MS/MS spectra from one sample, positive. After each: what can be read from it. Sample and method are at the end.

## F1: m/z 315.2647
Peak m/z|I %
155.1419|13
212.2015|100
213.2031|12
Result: Tentatively 2-[3-(decanoylamino)propyl-dimethylazaniumyl]acetate, CCCCCCCCCC(=O)NCCC[N+](C)(C)CC(=O)[O-] (C17H34N2O3, [M+H]+). Estimated probability 0.54. Retention time: 5.5 min.
Fragment ions: m/z 155.1419 C10H19O+ | m/z 212.2015 C13H26NO+
Ranked candidates for C17H34N2O3 [M+H]+: 0.54 2-[3-(decanoylamino)propyl-dimethylazaniumyl]acetate, CCCCCCCCCC(=O)NCCC[N+](C)(C)CC(=O)[O-] | 0.46 something else

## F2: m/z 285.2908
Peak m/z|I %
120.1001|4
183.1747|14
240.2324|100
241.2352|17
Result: Likely N-[3-(Dimethylamino)propyl]dodecanamide, CCCCCCCCCCCC(=O)NCCCN(C)C or a close isomer (C17H36N2O, [M+H]+). Estimated probability 0.89. Retention time: 6.4 min.
Fragment ions: m/z 183.1747 C12H23O+ | m/z 240.2324 C15H30NO+
Ranked candidates for C17H36N2O [M+H]+: 0.89 N-[3-(Dimethylamino)propyl]dodecanamide, CCCCCCCCCCCC(=O)NCCCN(C)C | 0.11 something else

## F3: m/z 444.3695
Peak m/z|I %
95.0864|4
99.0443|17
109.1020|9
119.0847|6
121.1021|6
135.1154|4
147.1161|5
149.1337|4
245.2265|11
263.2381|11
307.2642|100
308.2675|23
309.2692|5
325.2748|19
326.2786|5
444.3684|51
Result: By mass alone: 121.1021 C9H13+, 109.1020 C8H13+. Retention time: 6.9 min.

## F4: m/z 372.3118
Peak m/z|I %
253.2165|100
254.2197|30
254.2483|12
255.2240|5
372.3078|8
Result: Best ion formula, uncertain: C21H42NO4+. Estimated probability 0.64. Retention time: 7.0 min.
Fragment ions: m/z 253.2165 C16H29O2+ | m/z 254.2483 C16H32NO+ | m/z 372.3078 C21H42NO4+ precursor
Ranked candidates for C21H42NO4 [M]+: 0.11 CCCCCCCCCCCC(CC(=O)OCC[N+](C)(C)C)OC(C)=O (in silico) | 0.89 something else

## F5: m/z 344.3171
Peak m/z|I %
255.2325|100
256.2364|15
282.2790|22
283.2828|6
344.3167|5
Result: Best ion formula, uncertain: C20H42NO3+. Estimated probability 0.74. Retention time: 7.7 min.
Fragment ions: m/z 255.2325 C16H31O2+ | m/z 282.2790 C18H36NO+ | m/z 344.3167 C20H42NO3+ precursor

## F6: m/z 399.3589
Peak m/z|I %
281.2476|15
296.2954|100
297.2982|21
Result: Likely pendecamaine, CCCCCCCCCCCCCCCC(=O)NCCC[N+](C)(C)CC(=O)[O-] or a close isomer (C23H46N2O3, [M+H]+). Likely class: Carboxylic acids and derivatives. Estimated probability 0.80. Retention time: 7.8 min.
Fragment ions: m/z 281.2476 C18H33O2+ | m/z 296.2954 C19H38NO+
Ranked candidates for C23H46N2O3 [M+H]+: 0.80 pendecamaine, CCCCCCCCCCCCCCCC(=O)NCCC[N+](C)(C)CC(=O)[O-] | 0.20 something else

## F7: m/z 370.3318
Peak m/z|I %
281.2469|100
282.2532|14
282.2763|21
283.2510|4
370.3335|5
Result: Likely formula C22H44NO3 ([M]+, ion C22H44NO3+). Estimated probability 0.81. Retention time: 7.9 min.
Fragment ions: m/z 281.2469 C18H33O2+ | m/z 282.2763 C18H36NO+ | m/z 370.3335 C22H44NO3+ precursor
Ranked candidates for C22H44NO3 [M]+: 0.19 CCCCCCC=CCCCCCCCC(=O)OCC[N+](C)(C)CCO (in silico) | 0.81 something else

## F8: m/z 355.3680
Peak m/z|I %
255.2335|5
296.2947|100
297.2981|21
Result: Best ion formula, uncertain: C22H47N2O+. Estimated probability 0.79. Retention time: 7.9 min.
Fragment ions: m/z 296.2947 C19H38NO+
Ranked candidates for C22H47N2O [M]+: 0.22 3-(hexadecanoylamino)propyl-trimethylazanium, CCCCCCCCCCCCCCCC(=O)NCCC[N+](C)(C)C | 0.04 2-[hexadecanoyl(methyl)amino]ethyl-trimethylazanium, CCCCCCCCCCCCCCCC(=O)N(C)CC[N+](C)(C)C | 0.74 something else

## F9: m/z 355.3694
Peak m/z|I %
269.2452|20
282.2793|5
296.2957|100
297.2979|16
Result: Tentatively 3-(hexadecanoylamino)propyl-trimethylazanium, CCCCCCCCCCCCCCCC(=O)NCCC[N+](C)(C)C or a related isomer (C22H47N2O, [M]+). Estimated probability 0.51. Retention time: 7.9 min.
Fragment ions: m/z 282.2793 C18H36NO+ | m/z 296.2957 C19H38NO+
Ranked candidates for C22H47N2O [M]+: 0.51 3-(hexadecanoylamino)propyl-trimethylazanium, CCCCCCCCCCCCCCCC(=O)NCCC[N+](C)(C)C | 0.49 something else

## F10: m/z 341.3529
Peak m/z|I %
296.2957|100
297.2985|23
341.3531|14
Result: Likely N-[3-(dimethylamino)propyl]hexadecanamide, CCCCCCCCCCCCCCCC(=O)NCCCN(C)C or a close isomer (C21H44N2O, [M+H]+). Estimated probability 0.71. Retention time: 7.9 min.
Fragment ions: m/z 296.2957 C19H38NO+ | m/z 341.3531 C21H45N2O+ precursor
Ranked candidates for C21H44N2O [M+H]+: 0.71 N-[3-(dimethylamino)propyl]hexadecanamide, CCCCCCCCCCCCCCCC(=O)NCCCN(C)C | 0.29 something else

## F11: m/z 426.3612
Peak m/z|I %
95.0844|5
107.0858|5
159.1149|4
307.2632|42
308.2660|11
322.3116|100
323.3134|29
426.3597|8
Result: Tentative formulas, best first: C25H48NO4+ (72% of fragment height). Retention time: 8.0 min.

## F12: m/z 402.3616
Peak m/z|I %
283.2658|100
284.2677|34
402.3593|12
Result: Best ion formula, uncertain: C23H48NO4+. Estimated probability 0.63. Retention time: 8.2 min.
Fragment ions: m/z 283.2658 C18H35O2+ | m/z 402.3593 C23H48NO4+ precursor
Ranked candidates for C23H48NO4 [M]+: 0.47 2-hexadecanoyloxyethyl-bis(2-hydroxyethyl)-methylazanium, CCCCCCCCCCCCCCCC(=O)OCC[N+](C)(CCO)CCO | 0.53 something else

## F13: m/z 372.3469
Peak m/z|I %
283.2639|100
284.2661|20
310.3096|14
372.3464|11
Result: Likely formula C22H45NO3 ([M+H]+, ion C22H46NO3+). Estimated probability 0.82. Retention time: 8.3 min.
Fragment ions: m/z 283.2639 C18H35O2+ | m/z 310.3096 C20H40NO+ | m/z 372.3464 C22H46NO3+ precursor
Ranked candidates for C22H46NO3 [M]+: 0.11 2-hexadecanoyloxyethyl-(2-hydroxyethyl)-dimethylazanium, CCCCCCCCCCCCCCCC(=O)OCC[N+](C)(C)CCO | 0.89 something else

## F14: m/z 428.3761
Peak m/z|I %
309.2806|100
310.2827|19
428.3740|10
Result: Best ion formula, uncertain: C25H50NO4+. Estimated probability 0.52. Retention time: 8.3 min.
Fragment ions: m/z 309.2806 C20H37O2+ | m/z 428.3740 C25H50NO4+ precursor
Ranked candidates for C25H50NO4 [M]+: 0.39 CCCCCCCCC=CCCCCCCCC(=O)OCC[N+](C)(CCO)CCO | 0.61 something else

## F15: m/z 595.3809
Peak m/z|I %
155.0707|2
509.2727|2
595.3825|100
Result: Ion formula C33H55O9+; adduct and structure open. This scan alone may not settle the call. Estimated probability 0.91. Retention time: 8.5 min.
Fragment ions: m/z 155.0707 C8H11O3+ | m/z 509.2727 C27H41O9+ | m/z 595.3825 C33H55O9+ precursor

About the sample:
Species named by the depositors: Homo sapiens
MS platform: maXis
Sample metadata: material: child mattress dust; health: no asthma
Title: Mattress Dust
